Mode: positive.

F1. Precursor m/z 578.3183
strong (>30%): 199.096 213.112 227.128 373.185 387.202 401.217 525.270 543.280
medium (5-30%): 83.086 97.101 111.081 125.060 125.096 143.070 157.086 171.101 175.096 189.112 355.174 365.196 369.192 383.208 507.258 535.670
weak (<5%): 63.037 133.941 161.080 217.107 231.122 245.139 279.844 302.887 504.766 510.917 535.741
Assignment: Best ion formula, uncertain: C27H48NO12+. Elutes at 1312 s.
Assigned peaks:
- m/z 83.086 C6H11+
- m/z 97.101 C7H13+
- m/z 111.081 C7H11O+
- m/z 125.060 C7H9O2+
- m/z 125.096 C8H13O+
- m/z 143.070 C7H11O3+
- m/z 157.086 C8H13O3+
- m/z 171.101 C9H15O3+
- m/z 175.096 C8H15O4+
- m/z 189.112 C9H17O4+
- m/z 199.096 C10H15O4+
- m/z 213.112 C11H17O4+
- m/z 217.107 C10H17O5+
- m/z 227.128 C12H19O4+
- m/z 231.122 C11H19O5+
- m/z 245.139 C12H21O5+
- m/z 369.192 C19H29O7+
- m/z 373.185 C18H29O8+
- m/z 383.208 C20H31O7+
- m/z 387.202 C19H31O8+
- m/z 401.217 C20H33O8+
- m/z 525.270 C27H41O10+ loss of 2 H2O + NH3
- m/z 543.280 C27H43O11+ loss of H2O + NH3

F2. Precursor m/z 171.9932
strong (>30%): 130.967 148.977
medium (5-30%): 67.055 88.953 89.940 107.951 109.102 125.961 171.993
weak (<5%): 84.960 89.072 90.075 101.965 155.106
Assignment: Reads as iron adduct ion (FeC4H8N2O2+). Confidence 0.95. Elutes at 1316 s.

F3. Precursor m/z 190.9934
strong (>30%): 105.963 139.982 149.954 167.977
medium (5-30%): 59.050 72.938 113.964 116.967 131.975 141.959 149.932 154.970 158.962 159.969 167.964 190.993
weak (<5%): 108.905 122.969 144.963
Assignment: Reads as inorganic or metal-containing ion. Confidence 0.80. Elutes at 1318 s.

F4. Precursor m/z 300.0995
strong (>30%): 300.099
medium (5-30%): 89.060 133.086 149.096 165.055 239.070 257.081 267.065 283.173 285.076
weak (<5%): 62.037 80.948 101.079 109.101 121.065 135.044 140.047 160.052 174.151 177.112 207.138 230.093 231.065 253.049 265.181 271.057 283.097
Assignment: By mass alone: 149.096 C10H13O+, 133.086 C6H13O3+, 121.065 C8H9O+, 89.060 C4H9O2+. Often a marker: 133.086 (polyethylene glycol unit), 89.060 (polyethylene glycol unit); isomers are possible. Elutes at 1323 s.

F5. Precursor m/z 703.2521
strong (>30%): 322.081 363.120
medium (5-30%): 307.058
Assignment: Tentatively Burchellin, C=CCC12C=C(OC)C(=O)C=C1OC(c1ccc3c(c1)OCO3)C2C or a related isomer (C20H20O5, [2M+Na]+). This ion alone may not settle the call. Confidence 0.55. Elutes at 1325 s.
Assigned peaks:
- m/z 307.058 C16H12NaO5+
- m/z 322.081 C17H15NaO5+•
- m/z 363.120 C20H20NaO5+

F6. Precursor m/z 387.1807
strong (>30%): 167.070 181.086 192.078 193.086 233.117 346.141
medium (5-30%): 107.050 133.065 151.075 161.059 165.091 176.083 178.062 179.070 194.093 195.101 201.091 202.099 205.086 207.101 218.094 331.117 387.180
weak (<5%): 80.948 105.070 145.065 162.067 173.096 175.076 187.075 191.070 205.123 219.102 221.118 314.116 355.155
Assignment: Likely formula C22H26O6 ([M+H]+, ion C22H27O6+). Confidence 0.81. Elutes at 1334 s.
Assigned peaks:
- m/z 107.050 C7H7O+
- m/z 133.065 C9H9O+
- m/z 151.075 C9H11O2+
- m/z 161.059 C10H9O2+
- m/z 165.091 C10H13O2+
- m/z 167.070 C9H11O3+
- m/z 175.076 C11H11O2+
- m/z 178.062 C10H10O3+•
- m/z 179.070 C10H11O3+
- m/z 181.086 C10H13O3+
- m/z 192.078 C11H12O3+•
- m/z 193.086 C11H13O3+
- m/z 195.101 C11H15O3+
- m/z 201.091 C13H13O2+
- m/z 202.099 C13H14O2+•
- m/z 205.086 C12H13O3+
- m/z 207.101 C12H15O3+
- m/z 218.094 C13H14O3+•
- m/z 221.118 C13H17O3+
- m/z 233.117 C14H17O3+
- m/z 346.141 C19H22O6+•
- m/z 387.180 C22H27O6+ precursor

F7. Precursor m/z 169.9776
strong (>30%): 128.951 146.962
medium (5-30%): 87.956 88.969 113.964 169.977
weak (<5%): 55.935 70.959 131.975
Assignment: Reads as inorganic or metal-containing ion. Confidence 0.80. Elutes at 1338 s.

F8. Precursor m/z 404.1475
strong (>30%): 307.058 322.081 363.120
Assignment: Best ion formula, uncertain: C22H23NNaO5+. This ion alone may not settle the call. Confidence 0.90. Elutes at 1339 s.
Assigned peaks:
- m/z 307.058 C16H12NaO5+ loss of C6H11N
- m/z 322.081 C17H15NaO5+•
- m/z 363.120 C20H20NaO5+ loss of C2H3N

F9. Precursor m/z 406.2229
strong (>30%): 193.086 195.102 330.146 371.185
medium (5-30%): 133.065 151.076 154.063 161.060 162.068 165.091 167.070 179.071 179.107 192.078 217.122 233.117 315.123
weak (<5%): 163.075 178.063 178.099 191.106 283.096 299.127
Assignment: Tentatively C=CCc1cc(OC)c(OC(C)C(O)c2ccc(OC)c(OC)c2)c(OC)c1 or a related isomer (C22H28O6, [M+NH4]+). Confidence 0.50. Elutes at 1350 s.
Assigned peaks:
- m/z 133.065 C9H9O+
- m/z 151.076 C9H11O2+
- m/z 154.063 C8H10O3+•
- m/z 161.060 C10H9O2+
- m/z 165.091 C10H13O2+
- m/z 167.070 C9H11O3+
- m/z 179.071 C10H11O3+
- m/z 179.107 C11H15O2+
- m/z 193.086 C11H13O3+
- m/z 195.102 C11H15O3+
- m/z 217.122 C14H17O2+
- m/z 233.117 C14H17O3+
- m/z 330.146 C19H22O5+•
- m/z 371.185 C22H27O5+ loss of H2O + NH3

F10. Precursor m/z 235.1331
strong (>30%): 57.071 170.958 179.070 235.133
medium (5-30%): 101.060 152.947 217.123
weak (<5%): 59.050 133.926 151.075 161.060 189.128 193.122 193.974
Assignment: Likely formula C14H18O3 ([M+H]+, ion C14H19O3+). Confidence 0.71. Elutes at 1350 s.
Assigned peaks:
- m/z 57.071 C4H9+
- m/z 101.060 C5H9O2+
- m/z 161.060 C10H9O2+ loss of C4H10O
- m/z 179.070 C10H11O3+ loss of C4H8
- m/z 189.128 C13H17O+ loss of CH2O2
- m/z 217.123 C14H17O2+ loss of H2O
- m/z 235.133 C14H19O3+ precursor

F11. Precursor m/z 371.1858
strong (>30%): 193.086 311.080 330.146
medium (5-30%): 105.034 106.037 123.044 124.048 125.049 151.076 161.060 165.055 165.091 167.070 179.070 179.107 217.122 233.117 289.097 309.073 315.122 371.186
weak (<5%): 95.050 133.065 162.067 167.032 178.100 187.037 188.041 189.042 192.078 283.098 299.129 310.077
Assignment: Likely formula C22H26O5 ([M+H]+, ion C22H27O5+). Confidence 0.77. Elutes at 1352 s.
Assigned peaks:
- m/z 105.034 C7H5O+
- m/z 123.044 C7H7O2+
- m/z 133.065 C9H9O+
- m/z 151.076 C9H11O2+
- m/z 161.060 C10H9O2+
- m/z 165.055 C9H9O3+
- m/z 165.091 C10H13O2+
- m/z 167.070 C9H11O3+
- m/z 179.070 C10H11O3+
- m/z 179.107 C11H15O2+
- m/z 193.086 C11H13O3+
- m/z 217.122 C14H17O2+
- m/z 233.117 C14H17O3+
- m/z 315.122 C18H19O5+ loss of C4H8
- m/z 330.146 C19H22O5+•
- m/z 371.186 C22H27O5+ precursor

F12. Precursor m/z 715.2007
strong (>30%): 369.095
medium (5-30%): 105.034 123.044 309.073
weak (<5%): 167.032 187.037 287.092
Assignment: Best ion formula, uncertain: C36H36NaO14+. Class: Benzene and substituted derivatives. Confidence 0.82. Elutes at 1353 s.
Assigned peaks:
- m/z 105.034 C7H5O+
- m/z 123.044 C7H7O2+
- m/z 187.037 C9H8NaO3+
- m/z 309.073 C16H14NaO5+
- m/z 369.095 C18H18NaO7+

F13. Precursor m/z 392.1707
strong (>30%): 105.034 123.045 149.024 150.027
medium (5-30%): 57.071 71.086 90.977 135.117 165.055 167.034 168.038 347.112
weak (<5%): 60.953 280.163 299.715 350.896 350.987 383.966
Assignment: Best ion formula, uncertain: C20H26NO7+. The call may need more than this one scan. Confidence 0.59. Elutes at 1354 s.
Assigned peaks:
- m/z 57.071 C4H9+
- m/z 71.086 C5H11+
- m/z 105.034 C7H5O+
- m/z 123.045 C7H7O2+
- m/z 135.117 C10H15+
- m/z 149.024 C8H5O3+
- m/z 165.055 C9H9O3+
- m/z 167.034 C8H7O4+
- m/z 347.112 C18H19O7+ loss of C2H7N

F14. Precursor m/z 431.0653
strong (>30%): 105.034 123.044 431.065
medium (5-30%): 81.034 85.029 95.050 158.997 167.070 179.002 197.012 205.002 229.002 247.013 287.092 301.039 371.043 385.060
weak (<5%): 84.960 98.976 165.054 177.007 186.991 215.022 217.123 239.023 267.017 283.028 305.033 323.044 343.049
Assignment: Tentative formulas, best first: C20H16ClN2O7+ (score 0.23, explains 91%). Neutral losses: CH2O2 to 385.060. By mass alone: 123.044 C7H7O2+, 95.050 C6H7O+, 85.029 C4H5O2+, 81.034 C5H5O+. Elutes at 1356 s.

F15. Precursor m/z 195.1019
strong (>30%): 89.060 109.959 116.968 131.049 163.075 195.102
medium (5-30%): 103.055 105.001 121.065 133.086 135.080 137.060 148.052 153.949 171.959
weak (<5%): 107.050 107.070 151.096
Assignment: Likely formula C11H14O3 ([M+H]+, ion C11H15O3+). Confidence 0.89. Elutes at 1365 s.
Assigned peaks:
- m/z 103.055 C8H7+ loss of C3H8O3
- m/z 107.050 C7H7O+ loss of C4H8O2
- m/z 121.065 C8H9O+ loss of C3H6O2
- m/z 131.049 C9H7O+ loss of C2H8O2
- m/z 135.080 C9H11O+ loss of C2H4O2
- m/z 137.060 C8H9O2+ loss of C3H6O
- m/z 148.052 C9H8O2+•
- m/z 163.075 C10H11O2+ loss of CH4O
- m/z 195.102 C11H15O3+ precursor
Structure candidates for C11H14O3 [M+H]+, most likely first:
- 0.33 2,6-Dimethoxy-4-(1-propenyl)phenol, CC=Cc1cc(OC)c(O)c(OC)c1
- 0.06 2,3-dimethoxy-5-[(E)-prop-1-enyl]phenol, CC=Cc1cc(O)c(OC)c(OC)c1
- 0.05 3,4-dihydro-5-methoxy-2-methyl-2H-1-benzopyran-4-ol, COC1CC(C)Oc2cccc(O)c21
- 0.56 not listed

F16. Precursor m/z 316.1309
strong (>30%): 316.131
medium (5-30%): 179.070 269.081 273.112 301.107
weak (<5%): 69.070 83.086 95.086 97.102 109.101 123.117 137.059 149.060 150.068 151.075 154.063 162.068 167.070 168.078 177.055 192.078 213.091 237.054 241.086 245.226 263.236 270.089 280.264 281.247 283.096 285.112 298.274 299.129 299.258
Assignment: Tentative formulas, best first: C14H23NO5P+ (score 0.23, explains 66%). By mass alone: 95.086 C7H11+. Elutes at 1366 s.

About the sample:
Organism or sample type: Piper nigrum
Mass spectrometer: Q Exactive
Material: leaf
Title: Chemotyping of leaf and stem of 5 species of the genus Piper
Keywords: piper
